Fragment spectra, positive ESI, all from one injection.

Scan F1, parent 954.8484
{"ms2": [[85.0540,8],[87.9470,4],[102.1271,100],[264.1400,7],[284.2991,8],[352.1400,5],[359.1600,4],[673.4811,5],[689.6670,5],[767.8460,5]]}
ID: Best ion formula, uncertain: C61H112NO6+. Class: Glycerolipids. Estimated probability 0.84. Retention 2402 s.

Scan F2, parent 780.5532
{"ms2": [[86.0300,18],[147.0240,44],[184.0811,95],[507.3900,6],[509.5780,6],[535.4830,6],[575.5140,26],[597.5101,100],[598.1180,7],[721.5400,47,"C42H76NO6P+•"]]}
ID: Probably PC 34:2, C42H80NO8P, as [M+Na]+. This ion alone may not settle the call. Estimated probability 0.74. Retention 2402 s.

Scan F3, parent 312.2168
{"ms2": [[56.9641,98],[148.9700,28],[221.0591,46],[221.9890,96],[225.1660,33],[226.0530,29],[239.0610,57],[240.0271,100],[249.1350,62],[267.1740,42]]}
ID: Best ion formula, uncertain: C17H30NO4+. A better scan would help confirm this. Some main peaks are unassigned, so the spectrum may be mixed. Retention 2402 s.

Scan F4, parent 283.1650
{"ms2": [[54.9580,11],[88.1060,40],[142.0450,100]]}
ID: Best ion formula, uncertain: C14H23N2O4+. A better scan would help confirm this. Some main peaks are unassigned, so the spectrum may be mixed. Retention 2402 s.

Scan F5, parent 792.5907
{"ms2": [[81.0000,5],[184.0760,100,"C12H10NO+"],[314.3110,13],[315.2990,16],[493.4940,7],[519.5110,8,"C35H67O2+"],[521.5590,9],[547.5331,5],[551.6630,5],[775.3251,8]]}
ID: Probably PC O-38:6, C46H82NO7P, as [M+H]+. Estimated probability 0.74. Retention 2402 s.

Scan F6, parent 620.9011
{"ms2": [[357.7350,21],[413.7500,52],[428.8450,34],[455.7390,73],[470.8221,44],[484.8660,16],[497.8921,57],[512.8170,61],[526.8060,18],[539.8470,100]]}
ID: Reads as inorganic or metal-containing ion. Estimated probability 0.65. Retention 2402 s.

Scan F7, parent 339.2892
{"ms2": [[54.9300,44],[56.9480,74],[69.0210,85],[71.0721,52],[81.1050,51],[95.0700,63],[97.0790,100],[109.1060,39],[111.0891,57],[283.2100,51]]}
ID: Best ion formula, uncertain: C21H39O3+. Possibly formed in the source. Some main peaks are unassigned, so the spectrum may be mixed. Retention 2402 s.

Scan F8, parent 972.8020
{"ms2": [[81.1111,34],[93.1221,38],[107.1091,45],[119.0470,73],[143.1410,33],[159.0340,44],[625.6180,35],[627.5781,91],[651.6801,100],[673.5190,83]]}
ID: Composition C63H106NO6+; not identified further. Some main peaks are unassigned, so the spectrum may be mixed. Retention 2402 s.

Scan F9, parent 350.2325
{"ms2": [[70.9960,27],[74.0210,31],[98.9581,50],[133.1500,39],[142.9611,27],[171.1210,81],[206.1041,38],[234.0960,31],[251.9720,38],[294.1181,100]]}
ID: Best ion formula, uncertain: C20H32NO4+. Some main peaks are unassigned, so the spectrum may be mixed. Retention 2402 s.

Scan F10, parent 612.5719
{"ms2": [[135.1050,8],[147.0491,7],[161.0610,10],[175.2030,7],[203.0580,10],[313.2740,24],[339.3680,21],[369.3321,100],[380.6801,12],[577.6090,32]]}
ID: Best ion formula, uncertain: C41H74NO2+. A better scan would help confirm this. Some main peaks are unassigned, so the spectrum may be mixed. Retention 2403 s.

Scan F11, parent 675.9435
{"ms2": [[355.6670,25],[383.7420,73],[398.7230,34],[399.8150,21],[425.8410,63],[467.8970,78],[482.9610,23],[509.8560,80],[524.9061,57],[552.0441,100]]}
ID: Reads as inorganic or metal-containing ion. Estimated probability 0.65. Retention 2403 s.

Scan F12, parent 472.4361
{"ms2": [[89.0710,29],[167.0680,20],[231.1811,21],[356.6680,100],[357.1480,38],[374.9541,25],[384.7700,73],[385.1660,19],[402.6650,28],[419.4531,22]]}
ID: Best ion formula, uncertain: C28H58NO4+. Some main peaks are unassigned, so the spectrum may be mixed. Retention 2403 s.

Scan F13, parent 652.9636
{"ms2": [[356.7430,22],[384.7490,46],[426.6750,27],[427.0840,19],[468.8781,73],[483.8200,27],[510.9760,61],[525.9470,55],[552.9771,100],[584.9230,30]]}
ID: Reads as inorganic or metal-containing ion. Estimated probability 0.65. Retention 2403 s.

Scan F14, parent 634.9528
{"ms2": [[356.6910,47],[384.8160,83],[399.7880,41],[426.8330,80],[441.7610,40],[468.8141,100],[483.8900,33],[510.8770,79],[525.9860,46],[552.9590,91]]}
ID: Reads as inorganic or metal-containing ion. Estimated probability 0.65. Retention 2403 s.

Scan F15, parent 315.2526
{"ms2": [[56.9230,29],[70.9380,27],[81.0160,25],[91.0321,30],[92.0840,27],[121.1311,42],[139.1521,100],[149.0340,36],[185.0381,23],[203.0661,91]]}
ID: Composition C18H35O4+; not identified further. A better scan would help confirm this. Some main peaks are unassigned, so the spectrum may be mixed. Retention 2403 s.

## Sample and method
Species: Homo sapiens
Instrument: Orbitrap Eclipse
This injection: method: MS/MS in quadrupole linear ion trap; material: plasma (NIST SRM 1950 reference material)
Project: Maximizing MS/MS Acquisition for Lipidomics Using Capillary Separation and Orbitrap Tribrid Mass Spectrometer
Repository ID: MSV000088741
